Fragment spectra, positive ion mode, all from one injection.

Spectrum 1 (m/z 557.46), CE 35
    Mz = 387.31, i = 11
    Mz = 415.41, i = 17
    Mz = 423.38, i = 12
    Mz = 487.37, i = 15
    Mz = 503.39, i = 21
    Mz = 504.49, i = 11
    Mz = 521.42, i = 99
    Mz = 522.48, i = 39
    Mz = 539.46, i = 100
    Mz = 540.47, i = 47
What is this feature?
Best ion formula, uncertain: C36H61O4+. This spectrum alone may not be enough to confirm it. It comes off at 5277 s.

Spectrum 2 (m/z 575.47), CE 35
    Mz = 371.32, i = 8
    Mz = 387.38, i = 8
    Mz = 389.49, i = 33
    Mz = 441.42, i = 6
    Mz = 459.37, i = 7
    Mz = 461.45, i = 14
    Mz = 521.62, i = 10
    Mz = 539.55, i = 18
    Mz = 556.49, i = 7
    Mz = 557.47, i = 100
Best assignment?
Best ion formula, uncertain: C36H63O5+. This spectrum alone may not be enough to confirm it. It comes off at 5288 s.

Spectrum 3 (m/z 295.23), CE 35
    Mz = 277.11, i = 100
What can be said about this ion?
Best ion formula, uncertain: C18H31O3+. This spectrum alone may not be enough to confirm it. It comes off at 5302 s.

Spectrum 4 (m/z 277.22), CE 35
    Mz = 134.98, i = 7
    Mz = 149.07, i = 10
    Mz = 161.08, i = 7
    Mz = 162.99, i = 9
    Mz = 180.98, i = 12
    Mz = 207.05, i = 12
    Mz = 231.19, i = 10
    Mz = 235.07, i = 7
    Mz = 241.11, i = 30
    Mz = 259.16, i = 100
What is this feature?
Best ion formula, uncertain: C18H29O2+. This spectrum alone may not be enough to confirm it. It comes off at 5306 s.

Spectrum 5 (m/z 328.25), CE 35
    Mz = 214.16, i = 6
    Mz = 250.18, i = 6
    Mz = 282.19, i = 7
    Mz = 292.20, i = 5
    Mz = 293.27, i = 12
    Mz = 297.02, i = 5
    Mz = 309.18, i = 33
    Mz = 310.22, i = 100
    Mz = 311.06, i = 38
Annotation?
Best ion formula, uncertain: C18H34NO4+. This spectrum alone may not be enough to confirm it. It comes off at 5325 s.

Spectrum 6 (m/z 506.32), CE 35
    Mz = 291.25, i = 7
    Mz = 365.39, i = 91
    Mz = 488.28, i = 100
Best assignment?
Best ion formula, uncertain: C25H49NO7P+. This spectrum alone may not be enough to confirm it. It comes off at 5367 s.

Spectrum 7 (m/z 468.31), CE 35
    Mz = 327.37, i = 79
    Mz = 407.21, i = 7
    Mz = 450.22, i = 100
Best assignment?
Best ion formula, uncertain: C22H47NO7P+. This spectrum alone may not be enough to confirm it. It comes off at 5394 s.

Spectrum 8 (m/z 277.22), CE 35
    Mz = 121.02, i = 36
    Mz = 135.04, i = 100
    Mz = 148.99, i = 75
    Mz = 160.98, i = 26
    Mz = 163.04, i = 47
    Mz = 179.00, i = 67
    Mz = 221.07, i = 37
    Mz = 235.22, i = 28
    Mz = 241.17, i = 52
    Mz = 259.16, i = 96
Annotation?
Best ion formula, uncertain: C18H29O2+. This spectrum alone may not be enough to confirm it. It comes off at 5414 s.

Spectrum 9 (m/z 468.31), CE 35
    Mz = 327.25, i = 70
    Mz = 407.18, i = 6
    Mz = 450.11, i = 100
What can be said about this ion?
Best ion formula, uncertain: C22H47NO7P+. This spectrum alone may not be enough to confirm it. It comes off at 5419 s.

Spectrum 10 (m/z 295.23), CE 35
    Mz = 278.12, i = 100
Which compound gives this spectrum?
Best ion formula, uncertain: C18H31O3+. This spectrum alone may not be enough to confirm it. It comes off at 5433 s.

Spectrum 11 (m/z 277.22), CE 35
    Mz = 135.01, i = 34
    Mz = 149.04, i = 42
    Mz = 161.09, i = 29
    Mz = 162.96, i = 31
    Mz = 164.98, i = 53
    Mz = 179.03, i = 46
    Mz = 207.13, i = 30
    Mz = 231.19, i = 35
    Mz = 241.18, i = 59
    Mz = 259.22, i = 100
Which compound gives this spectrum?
Best ion formula, uncertain: C18H29O2+. This spectrum alone may not be enough to confirm it. It comes off at 5484 s.

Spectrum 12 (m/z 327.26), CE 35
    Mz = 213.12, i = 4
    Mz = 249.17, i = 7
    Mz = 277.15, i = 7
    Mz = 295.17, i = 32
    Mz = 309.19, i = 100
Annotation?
Best ion formula, uncertain: C19H35O4+. This spectrum alone may not be enough to confirm it. It comes off at 5489 s.

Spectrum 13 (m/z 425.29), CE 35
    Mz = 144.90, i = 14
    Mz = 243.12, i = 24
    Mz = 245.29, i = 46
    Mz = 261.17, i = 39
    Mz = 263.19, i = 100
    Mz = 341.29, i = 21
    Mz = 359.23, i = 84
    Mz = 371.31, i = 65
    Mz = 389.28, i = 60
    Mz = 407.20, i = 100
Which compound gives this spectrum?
Best ion formula, uncertain: C24H41O6+. This spectrum alone may not be enough to confirm it. It comes off at 5525 s.

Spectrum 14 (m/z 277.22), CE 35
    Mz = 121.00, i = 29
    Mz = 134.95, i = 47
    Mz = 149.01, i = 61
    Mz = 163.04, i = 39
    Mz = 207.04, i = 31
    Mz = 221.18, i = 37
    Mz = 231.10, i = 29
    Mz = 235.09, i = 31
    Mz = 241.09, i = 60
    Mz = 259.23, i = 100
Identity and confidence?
Best ion formula, uncertain: C18H29O2+. This spectrum alone may not be enough to confirm it. It comes off at 5525 s.

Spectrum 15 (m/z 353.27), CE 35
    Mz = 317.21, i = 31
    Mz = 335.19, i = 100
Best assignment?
Best ion formula, uncertain: C21H37O4+. This spectrum alone may not be enough to confirm it. It comes off at 5546 s.

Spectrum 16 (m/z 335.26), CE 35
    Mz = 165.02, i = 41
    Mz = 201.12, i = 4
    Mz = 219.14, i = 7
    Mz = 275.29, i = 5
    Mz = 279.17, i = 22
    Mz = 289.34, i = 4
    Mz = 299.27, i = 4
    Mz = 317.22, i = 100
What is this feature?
Best ion formula, uncertain: C21H35O3+. This spectrum alone may not be enough to confirm it. It comes off at 5546 s.

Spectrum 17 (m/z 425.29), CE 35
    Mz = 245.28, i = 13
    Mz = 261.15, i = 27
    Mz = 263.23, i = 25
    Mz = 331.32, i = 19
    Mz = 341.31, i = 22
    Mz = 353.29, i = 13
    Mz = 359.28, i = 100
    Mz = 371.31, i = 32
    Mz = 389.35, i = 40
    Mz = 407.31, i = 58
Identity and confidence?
Best ion formula, uncertain: C24H41O6+. This spectrum alone may not be enough to confirm it. It comes off at 5547 s.

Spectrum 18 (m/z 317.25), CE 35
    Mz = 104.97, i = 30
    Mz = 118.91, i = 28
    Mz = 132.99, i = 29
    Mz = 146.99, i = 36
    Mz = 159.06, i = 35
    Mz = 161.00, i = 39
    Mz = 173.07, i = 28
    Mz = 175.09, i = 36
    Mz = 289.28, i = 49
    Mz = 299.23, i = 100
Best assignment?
Best ion formula, uncertain: C21H33O2+. This spectrum alone may not be enough to confirm it. It comes off at 5557 s.

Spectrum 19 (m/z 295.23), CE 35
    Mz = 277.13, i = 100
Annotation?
Best ion formula, uncertain: C18H31O3+. This spectrum alone may not be enough to confirm it. It comes off at 5560 s.

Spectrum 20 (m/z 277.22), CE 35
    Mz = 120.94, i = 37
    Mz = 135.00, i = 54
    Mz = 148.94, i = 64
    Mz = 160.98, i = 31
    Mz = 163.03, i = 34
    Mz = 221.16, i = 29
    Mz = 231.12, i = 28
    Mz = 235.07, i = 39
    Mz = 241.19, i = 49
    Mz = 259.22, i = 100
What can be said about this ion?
Best ion formula, uncertain: C18H29O2+. This spectrum alone may not be enough to confirm it. It comes off at 5590 s.

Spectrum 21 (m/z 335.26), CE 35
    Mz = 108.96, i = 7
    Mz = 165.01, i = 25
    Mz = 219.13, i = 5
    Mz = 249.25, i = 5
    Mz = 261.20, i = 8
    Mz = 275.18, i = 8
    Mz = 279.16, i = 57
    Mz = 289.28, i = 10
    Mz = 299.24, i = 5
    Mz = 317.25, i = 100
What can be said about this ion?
Best ion formula, uncertain: C21H35O3+. This spectrum alone may not be enough to confirm it. Confidence 0.79. It comes off at 5621 s.

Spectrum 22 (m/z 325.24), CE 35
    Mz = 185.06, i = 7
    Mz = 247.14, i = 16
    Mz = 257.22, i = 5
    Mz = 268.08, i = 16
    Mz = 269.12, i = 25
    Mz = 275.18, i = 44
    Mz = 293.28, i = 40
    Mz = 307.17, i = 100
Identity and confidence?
Best ion formula, uncertain: C19H33O4+. This spectrum alone may not be enough to confirm it. It comes off at 5650 s.

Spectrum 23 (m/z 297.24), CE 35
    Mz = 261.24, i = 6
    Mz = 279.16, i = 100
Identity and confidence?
Best ion formula, uncertain: C18H33O3+. This spectrum alone may not be enough to confirm it. It comes off at 5665 s.

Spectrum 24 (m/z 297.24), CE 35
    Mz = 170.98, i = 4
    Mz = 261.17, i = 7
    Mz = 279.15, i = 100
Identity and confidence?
Best ion formula, uncertain: C18H33O3+. This spectrum alone may not be enough to confirm it. It comes off at 5689 s.

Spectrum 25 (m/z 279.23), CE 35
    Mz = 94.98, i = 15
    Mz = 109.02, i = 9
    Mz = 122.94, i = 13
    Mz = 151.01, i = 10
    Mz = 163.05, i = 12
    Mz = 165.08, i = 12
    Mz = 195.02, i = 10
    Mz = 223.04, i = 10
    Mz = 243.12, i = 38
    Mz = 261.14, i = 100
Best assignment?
Best ion formula, uncertain: C18H31O2+. This spectrum alone may not be enough to confirm it. It comes off at 5689 s.

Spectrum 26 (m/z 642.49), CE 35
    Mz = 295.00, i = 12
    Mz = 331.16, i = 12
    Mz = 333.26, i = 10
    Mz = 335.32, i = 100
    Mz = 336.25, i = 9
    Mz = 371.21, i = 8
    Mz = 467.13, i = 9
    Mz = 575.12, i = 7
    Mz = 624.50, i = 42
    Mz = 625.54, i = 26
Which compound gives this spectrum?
Best ion formula, uncertain: C36H68NO8+. This spectrum alone may not be enough to confirm it. Confidence 0.82. It comes off at 5698 s.

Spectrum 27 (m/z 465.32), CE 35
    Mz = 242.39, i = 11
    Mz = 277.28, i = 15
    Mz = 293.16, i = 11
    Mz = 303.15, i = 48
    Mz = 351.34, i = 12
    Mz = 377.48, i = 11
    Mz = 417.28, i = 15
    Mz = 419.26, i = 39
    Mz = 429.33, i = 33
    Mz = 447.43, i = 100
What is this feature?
Best ion formula, uncertain: C27H45O6+. This spectrum alone may not be enough to confirm it. It comes off at 5718 s.

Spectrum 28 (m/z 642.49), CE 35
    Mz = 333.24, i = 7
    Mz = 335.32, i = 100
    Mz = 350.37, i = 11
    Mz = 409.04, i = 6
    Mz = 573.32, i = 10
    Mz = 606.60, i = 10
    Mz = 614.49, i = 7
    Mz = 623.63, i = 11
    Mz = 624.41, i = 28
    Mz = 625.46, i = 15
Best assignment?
Best ion formula, uncertain: C36H68NO8+. This spectrum alone may not be enough to confirm it. Confidence 0.78. It comes off at 5722 s.

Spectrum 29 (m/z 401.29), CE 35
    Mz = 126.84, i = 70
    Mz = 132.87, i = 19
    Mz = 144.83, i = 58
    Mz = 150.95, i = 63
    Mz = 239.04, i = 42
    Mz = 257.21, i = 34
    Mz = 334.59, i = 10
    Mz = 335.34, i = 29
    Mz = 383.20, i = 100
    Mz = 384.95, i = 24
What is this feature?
Best ion formula, uncertain: C22H41O6+. This spectrum alone may not be enough to confirm it. It comes off at 5749 s.

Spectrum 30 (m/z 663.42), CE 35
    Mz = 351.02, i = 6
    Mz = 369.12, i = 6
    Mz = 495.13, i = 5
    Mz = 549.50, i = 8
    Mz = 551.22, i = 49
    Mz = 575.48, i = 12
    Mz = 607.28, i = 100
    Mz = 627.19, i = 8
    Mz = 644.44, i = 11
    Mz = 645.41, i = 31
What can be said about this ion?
Best ion formula, uncertain: C32H55N8O7+. This spectrum alone may not be enough to confirm it. It comes off at 5760 s.

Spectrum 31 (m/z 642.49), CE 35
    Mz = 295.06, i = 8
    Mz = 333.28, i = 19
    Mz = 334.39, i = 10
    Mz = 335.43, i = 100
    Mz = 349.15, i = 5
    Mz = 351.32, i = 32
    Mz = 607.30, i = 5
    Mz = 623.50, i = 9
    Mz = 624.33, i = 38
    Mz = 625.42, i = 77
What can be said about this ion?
Best ion formula, uncertain: C36H68NO8+. This spectrum alone may not be enough to confirm it. It comes off at 5780 s.

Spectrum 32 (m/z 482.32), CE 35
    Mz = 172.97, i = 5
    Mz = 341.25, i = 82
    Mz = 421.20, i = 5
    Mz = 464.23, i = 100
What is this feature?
Best ion formula, uncertain: C23H49NO7P+. This spectrum alone may not be enough to confirm it. It comes off at 5780 s.

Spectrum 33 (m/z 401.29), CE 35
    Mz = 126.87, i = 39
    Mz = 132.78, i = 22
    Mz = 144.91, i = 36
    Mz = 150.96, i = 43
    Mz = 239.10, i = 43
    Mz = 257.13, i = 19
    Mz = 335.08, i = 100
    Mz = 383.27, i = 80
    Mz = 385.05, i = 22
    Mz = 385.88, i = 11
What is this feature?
Best ion formula, uncertain: C22H41O6+. This spectrum alone may not be enough to confirm it. It comes off at 5792 s.

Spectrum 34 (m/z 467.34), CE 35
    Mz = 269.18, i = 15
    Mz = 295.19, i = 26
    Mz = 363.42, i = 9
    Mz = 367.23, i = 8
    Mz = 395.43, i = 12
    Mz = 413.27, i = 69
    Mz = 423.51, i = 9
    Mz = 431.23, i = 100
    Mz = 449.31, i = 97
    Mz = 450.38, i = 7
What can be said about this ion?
Best ion formula, uncertain: C27H47O6+. This spectrum alone may not be enough to confirm it. It comes off at 5800 s.

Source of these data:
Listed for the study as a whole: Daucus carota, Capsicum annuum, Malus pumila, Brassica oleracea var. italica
Mass spectrometer: LTQ-FT (Thermo Fisher Scientific)
Run details: organism: Solanum melongena; tissue: fruit; isolate: KDRI2022_SE62_KP006
Study: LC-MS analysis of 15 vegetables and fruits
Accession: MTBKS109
